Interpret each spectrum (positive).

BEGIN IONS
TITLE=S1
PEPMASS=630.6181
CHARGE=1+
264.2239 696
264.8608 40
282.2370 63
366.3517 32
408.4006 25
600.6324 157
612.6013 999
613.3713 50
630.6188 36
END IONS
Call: Ion formula C42H80NO2+; adduct and structure open. A better scan would help confirm this. Observed at 3771 s.

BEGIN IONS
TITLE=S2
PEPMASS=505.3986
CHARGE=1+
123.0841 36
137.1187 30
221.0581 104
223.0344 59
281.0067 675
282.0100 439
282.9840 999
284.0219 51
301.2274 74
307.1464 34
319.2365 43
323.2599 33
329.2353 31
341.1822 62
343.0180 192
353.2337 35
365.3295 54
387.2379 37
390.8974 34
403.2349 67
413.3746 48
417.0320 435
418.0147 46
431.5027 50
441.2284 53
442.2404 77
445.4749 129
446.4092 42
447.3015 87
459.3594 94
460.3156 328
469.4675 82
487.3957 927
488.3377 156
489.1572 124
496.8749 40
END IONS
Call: Likely siloxane background ion. A better scan would help confirm this. Observed at 3796 s.

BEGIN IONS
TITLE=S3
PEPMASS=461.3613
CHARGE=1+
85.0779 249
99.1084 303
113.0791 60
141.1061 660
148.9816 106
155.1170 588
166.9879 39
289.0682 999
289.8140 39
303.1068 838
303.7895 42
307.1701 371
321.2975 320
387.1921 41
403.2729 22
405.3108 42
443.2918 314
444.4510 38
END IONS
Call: Ion formula C29H49O4+; adduct and structure open. A better scan would help confirm this. Much of the strong signal is not assigned to this ion. Observed at 3797 s.

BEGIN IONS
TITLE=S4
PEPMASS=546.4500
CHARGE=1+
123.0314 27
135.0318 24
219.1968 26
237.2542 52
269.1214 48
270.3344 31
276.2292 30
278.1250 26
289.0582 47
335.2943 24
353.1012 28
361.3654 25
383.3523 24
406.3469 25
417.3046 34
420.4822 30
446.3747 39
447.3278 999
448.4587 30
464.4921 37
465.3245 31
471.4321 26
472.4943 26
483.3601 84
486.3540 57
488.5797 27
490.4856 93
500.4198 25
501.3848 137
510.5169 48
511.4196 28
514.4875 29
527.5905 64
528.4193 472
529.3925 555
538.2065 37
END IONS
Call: Tentative composition C34H60NO4+. A better scan would help confirm this. Observed at 3799 s.

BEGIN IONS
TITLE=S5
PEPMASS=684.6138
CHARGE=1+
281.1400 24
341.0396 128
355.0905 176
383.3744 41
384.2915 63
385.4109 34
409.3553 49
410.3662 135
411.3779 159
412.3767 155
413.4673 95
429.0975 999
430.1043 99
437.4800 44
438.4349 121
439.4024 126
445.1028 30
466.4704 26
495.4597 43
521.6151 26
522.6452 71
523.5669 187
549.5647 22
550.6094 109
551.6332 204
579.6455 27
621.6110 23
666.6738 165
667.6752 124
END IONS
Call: Tentative composition C41H82NO6+. Much of the strong signal is not assigned to this ion. Observed at 3825 s.

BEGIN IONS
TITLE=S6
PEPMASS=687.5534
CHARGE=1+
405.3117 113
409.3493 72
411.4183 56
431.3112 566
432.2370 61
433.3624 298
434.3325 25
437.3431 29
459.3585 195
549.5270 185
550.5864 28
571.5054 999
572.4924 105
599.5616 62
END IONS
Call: Likely formula C41H76O6 ([M+Na]+, ion C41H76NaO6+). A better scan would help confirm this. Observed at 3839 s.

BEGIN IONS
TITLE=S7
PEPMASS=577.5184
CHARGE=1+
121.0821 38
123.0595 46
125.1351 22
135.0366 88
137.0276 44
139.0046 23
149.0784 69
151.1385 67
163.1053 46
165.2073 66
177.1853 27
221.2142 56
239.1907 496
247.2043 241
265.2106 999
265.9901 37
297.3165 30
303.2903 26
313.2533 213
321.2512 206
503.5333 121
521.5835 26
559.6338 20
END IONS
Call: Tentative composition C37H69O4+. Observed at 3849 s.

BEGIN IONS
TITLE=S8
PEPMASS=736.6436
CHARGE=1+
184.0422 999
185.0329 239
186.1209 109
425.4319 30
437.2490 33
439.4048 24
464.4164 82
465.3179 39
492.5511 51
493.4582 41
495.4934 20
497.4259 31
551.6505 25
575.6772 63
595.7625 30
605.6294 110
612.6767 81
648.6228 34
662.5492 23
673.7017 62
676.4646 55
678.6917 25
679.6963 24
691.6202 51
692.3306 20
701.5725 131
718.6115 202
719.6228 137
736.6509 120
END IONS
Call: Assigned ions: 719.6228 C45H83O6+, 492.5511 C34H70N+. Tentative composition C45H86NO6+. Much of the strong signal is not assigned to this ion. Observed at 3853 s.

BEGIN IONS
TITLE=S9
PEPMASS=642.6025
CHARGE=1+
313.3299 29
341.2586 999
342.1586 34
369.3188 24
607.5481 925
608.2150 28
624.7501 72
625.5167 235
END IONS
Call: Tentative composition C39H80NO5+. Observed at 3868 s.

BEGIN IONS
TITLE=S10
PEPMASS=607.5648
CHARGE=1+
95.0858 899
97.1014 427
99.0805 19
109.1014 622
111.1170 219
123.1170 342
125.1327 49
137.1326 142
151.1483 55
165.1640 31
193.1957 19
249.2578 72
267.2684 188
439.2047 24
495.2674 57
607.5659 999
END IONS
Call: Fragment formulas: 267.2684 C18H35O+, 123.1170 C9H15+, 111.1170 C8H15+, 109.1014 C8H13+, 97.1014 C7H13+, 95.0858 C7H11+. Ion formula C39H75O4+; adduct and structure open. Class: Glycerolipids. Observed at 3870 s.

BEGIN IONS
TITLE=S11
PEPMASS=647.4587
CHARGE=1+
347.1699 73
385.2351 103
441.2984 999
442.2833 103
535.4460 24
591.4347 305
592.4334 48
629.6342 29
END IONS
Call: Ion formula C42H64O3P+; adduct and structure open. A better scan would help confirm this. Observed at 3878 s.

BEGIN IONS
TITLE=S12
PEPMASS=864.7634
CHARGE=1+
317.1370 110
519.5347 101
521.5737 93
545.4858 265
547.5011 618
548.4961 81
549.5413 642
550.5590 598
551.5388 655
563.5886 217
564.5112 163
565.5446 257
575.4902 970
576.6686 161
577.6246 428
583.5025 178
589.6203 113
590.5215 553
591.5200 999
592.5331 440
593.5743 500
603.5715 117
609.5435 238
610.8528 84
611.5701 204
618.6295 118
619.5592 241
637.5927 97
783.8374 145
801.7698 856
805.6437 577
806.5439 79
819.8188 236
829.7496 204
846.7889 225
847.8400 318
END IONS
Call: Ion formula C53H102NO7+; adduct and structure open. Another ion of the same compound would help confirm this. Observed at 3889 s.

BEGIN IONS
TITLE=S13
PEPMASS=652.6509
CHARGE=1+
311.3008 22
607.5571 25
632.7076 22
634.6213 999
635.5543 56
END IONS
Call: Likely inorganic or metal-containing ion. Observed at 3901 s.

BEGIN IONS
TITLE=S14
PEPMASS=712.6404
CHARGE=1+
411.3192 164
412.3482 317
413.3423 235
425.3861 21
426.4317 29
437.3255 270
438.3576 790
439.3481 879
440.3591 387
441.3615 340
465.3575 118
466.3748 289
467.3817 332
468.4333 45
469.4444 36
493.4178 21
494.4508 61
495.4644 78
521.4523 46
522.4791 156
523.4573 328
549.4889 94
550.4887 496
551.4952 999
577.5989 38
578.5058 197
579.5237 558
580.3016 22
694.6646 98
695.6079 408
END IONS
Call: Tentative composition C43H86NO6+. A better scan would help confirm this. Much of the strong signal is not assigned to this ion. Observed at 3929 s.

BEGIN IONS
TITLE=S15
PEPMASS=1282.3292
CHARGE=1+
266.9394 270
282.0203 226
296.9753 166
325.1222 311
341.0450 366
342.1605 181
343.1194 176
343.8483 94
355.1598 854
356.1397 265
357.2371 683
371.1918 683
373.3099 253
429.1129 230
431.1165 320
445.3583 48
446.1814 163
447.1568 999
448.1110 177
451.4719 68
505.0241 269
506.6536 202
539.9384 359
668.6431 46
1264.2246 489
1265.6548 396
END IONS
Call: Tentative composition C63H58Cl2N9O17+. Observed at 3934 s.

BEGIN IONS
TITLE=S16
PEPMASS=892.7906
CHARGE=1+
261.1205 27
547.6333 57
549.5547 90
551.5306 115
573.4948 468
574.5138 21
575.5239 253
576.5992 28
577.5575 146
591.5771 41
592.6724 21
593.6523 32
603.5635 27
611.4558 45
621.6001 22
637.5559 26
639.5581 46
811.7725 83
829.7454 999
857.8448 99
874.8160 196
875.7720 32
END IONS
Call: Tentative composition C55H106NO7+. Another ion of the same compound would help confirm this. Observed at 3944 s.

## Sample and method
Source: Mus musculus
MS platform: LTQ Orbitrap Velos Pro
Time: 1 days
Method: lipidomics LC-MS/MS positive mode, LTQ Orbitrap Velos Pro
Material: lung
Dataset: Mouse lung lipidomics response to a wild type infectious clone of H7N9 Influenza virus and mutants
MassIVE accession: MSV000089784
